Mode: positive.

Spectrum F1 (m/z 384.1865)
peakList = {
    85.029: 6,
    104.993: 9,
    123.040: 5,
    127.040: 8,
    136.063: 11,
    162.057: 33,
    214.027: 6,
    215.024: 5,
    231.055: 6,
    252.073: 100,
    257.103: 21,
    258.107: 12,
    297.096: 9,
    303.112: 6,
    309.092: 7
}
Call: The ion is C15H30NO10+. This scan alone may not settle the call. Estimated probability 0.91. tR 40 s.
Fragment ions: 257.103 C12H17O6+; 252.073 C8H14NO8+; 127.040 C6H7O3+; 85.029 C4H5O2+

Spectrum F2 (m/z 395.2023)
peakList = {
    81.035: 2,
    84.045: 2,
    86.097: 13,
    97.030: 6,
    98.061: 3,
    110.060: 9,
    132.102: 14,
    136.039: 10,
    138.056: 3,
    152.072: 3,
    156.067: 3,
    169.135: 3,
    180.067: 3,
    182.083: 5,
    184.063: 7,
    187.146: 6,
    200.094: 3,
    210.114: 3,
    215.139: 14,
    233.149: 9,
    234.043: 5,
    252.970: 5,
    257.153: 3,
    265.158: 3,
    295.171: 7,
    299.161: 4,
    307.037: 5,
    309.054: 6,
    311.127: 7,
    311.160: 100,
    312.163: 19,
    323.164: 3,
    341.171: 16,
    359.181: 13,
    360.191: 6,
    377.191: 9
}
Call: Ion C16H31N2O9+, likely [M+H]+ of C16H30N2O9; structure open. Likely class: Carboxylic acids and derivatives. Estimated probability 0.87. tR 41 s.
Fragment ions: 377.191 C16H29N2O8+; 359.181 C16H27N2O7+; 341.171 C16H25N2O6+; 299.161 C14H23N2O5+; 215.139 C10H19N2O3+; 182.083 C9H12NO3+; 136.039 C7H6NO2+; 132.102 C6H14NO2+; 110.060 C6H8NO+; 86.097 C5H12N+

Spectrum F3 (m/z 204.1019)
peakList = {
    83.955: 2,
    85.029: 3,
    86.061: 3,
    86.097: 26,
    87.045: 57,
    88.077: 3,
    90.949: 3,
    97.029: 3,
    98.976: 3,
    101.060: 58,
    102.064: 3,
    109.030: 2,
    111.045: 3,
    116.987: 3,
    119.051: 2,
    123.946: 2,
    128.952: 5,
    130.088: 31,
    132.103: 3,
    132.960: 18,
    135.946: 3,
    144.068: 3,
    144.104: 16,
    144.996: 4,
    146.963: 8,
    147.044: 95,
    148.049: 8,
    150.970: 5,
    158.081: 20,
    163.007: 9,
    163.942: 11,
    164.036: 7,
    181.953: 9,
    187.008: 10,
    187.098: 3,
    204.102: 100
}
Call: Best ion formula, uncertain: C12H14NO2+. Estimated probability 0.76. tR 41 s.
Fragment ions: 204.102 C12H14NO2+ (precursor); 147.044 C9H7O2+; 101.060 C5H9O2+; 87.045 C4H7O2+

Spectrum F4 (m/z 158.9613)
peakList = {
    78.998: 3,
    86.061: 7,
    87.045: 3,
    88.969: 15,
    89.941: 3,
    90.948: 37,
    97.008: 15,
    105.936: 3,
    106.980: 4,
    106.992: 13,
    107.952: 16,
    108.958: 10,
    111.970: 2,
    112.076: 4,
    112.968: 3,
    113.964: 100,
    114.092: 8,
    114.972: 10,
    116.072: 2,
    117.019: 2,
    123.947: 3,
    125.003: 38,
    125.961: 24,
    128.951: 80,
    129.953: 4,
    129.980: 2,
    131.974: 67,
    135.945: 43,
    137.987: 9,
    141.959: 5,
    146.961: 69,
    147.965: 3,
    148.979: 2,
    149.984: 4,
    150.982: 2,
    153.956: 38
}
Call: Likely inorganic or metal-containing ion. Estimated probability 0.80. tR 42 s.

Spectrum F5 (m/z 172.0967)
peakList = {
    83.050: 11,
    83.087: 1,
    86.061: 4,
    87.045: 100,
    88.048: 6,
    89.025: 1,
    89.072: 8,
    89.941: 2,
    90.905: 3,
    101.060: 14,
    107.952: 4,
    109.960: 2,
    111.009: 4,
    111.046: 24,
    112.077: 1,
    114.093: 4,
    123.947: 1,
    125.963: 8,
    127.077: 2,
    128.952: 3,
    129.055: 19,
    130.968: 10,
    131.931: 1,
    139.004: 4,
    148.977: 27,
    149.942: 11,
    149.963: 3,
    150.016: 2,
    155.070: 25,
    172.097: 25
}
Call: Best ion formula, uncertain: C8H14NO3+. This scan alone may not settle the call. Estimated probability 0.78. tR 42 s.
Fragment ions: 172.097 C8H14NO3+ (precursor); 155.070 C8H11O3+; 129.055 C6H9O3+; 101.060 C5H9O2+; 87.045 C4H7O2+; 83.050 C5H7O+

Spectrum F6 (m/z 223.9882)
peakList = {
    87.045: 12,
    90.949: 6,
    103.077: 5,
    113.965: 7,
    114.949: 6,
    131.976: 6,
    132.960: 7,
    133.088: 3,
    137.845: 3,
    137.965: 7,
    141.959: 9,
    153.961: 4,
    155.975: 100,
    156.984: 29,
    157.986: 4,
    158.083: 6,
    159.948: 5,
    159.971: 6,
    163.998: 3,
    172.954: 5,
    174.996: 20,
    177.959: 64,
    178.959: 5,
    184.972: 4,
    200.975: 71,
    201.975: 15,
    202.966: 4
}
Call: Likely inorganic or metal-containing ion. Estimated probability 0.80. tR 42 s.

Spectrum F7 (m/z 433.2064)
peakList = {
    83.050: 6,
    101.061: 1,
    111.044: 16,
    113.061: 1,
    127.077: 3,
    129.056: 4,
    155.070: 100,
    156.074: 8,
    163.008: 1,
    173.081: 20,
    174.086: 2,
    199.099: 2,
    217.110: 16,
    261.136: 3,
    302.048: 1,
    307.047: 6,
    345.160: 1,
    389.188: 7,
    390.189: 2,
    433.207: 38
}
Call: [2M+H]+ of C10H16O5; best candidate, uncertain: Lactone G (AA-DEG), O=C1CCCCC(=O)OCCOCCO1. This ion alone may not settle the call. Estimated probability 0.69. tR 43 s.
Fragment ions: 433.207 C20H33O10+ (precursor); 173.081 C8H13O4+; 155.070 C8H11O3+; 111.044 C6H7O2+

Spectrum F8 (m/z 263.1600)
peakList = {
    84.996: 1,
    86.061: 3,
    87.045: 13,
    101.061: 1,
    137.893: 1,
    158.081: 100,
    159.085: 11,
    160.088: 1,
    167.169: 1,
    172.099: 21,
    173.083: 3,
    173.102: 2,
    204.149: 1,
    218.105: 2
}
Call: Best ion formula, uncertain: C11H23N2O5+. Estimated probability 0.80. tR 46 s.
Possible structures (probability): 0.06 NCCOCCOCCNC(=O)CCCC(=O)O as [M+H]+; 0.06 2-(butanoylamino)-5-ethoxy-5-oxopentanoic acid, CCCC(=O)NC(CCC(=O)OCC)C(=O)O as [M+NH4]+; 0.88 not listed
Fragment ions: 172.099 C11H12N2+•; 158.081 C7H12NO3+

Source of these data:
Species: Zea mays
Mass spectrometer: Q-Exactive
Study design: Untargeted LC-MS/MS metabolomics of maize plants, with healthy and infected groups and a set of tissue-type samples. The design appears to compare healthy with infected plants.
This injection: method: Q-Exactive LC-MS/MS
Title: 3D-Maize I
Keywords: Maize, Metabolomics, LC-MS/MS
